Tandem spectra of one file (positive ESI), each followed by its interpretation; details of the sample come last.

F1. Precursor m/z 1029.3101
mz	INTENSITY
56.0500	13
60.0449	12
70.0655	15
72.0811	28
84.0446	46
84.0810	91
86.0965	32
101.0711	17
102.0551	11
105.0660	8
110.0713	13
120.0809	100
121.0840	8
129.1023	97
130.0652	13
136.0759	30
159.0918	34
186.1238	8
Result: Low-mass fragments fit 159.0918 C10H11N2+, 136.0759 C8H10NO+, 129.1023 C6H13N2O+, 120.0809 C8H10N+, 86.0965 C5H12N+, 84.0810 C5H10N+, 84.0446 C4H6NO+, 72.0811 C4H10N+. No formula scored well. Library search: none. It comes off at 241 s.

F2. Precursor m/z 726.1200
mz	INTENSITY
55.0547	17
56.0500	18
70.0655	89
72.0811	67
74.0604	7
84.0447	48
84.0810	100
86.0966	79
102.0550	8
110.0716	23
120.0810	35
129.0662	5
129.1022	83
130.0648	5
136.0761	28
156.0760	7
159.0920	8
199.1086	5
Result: Low-mass fragments fit 136.0761 C8H10NO+, 120.0810 C8H10N+, 86.0966 C5H12N+, 84.0810 C5H10N+, 84.0447 C4H6NO+, 72.0811 C4H10N+, 70.0655 C4H8N+, 56.0500 C3H6N+. No formula scored well. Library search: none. It comes off at 242 s.

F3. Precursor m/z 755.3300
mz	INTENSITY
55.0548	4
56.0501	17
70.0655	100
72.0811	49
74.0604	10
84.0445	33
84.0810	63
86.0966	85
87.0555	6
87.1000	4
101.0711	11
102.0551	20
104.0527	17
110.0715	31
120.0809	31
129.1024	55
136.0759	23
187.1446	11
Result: Low-mass fragments fit 129.1024 C6H13N2O+, 120.0809 C8H10N+, 110.0715 C5H8N3+, 86.0966 C5H12N+, 84.0810 C5H10N+, 84.0445 C4H6NO+, 72.0811 C4H10N+, 70.0655 C4H8N+. Tentative formulas, best first: C29H51N6O17+ (score 0.33, explains 94%). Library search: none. It comes off at 245 s.

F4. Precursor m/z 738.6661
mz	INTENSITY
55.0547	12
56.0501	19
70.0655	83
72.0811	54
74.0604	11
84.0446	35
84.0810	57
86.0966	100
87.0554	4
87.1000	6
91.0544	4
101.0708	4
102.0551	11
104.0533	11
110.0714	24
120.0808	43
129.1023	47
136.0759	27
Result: Low-mass fragments fit 136.0759 C8H10NO+, 129.1023 C6H13N2O+, 120.0808 C8H10N+, 86.0966 C5H12N+, 84.0810 C5H10N+, 84.0446 C4H6NO+, 72.0811 C4H10N+, 70.0655 C4H8N+. No formula scored well. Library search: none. It comes off at 292 s.

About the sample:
Organism or sample type: Mus musculus
Mass spectrometer: Q Exactive
Study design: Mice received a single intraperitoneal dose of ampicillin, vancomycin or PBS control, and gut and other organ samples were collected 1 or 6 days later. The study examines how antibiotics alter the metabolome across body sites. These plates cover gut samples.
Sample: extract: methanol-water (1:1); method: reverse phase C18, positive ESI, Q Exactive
Study: ABX 3D Mouse Plates 1-16
Tags: 3DMouse
Accession: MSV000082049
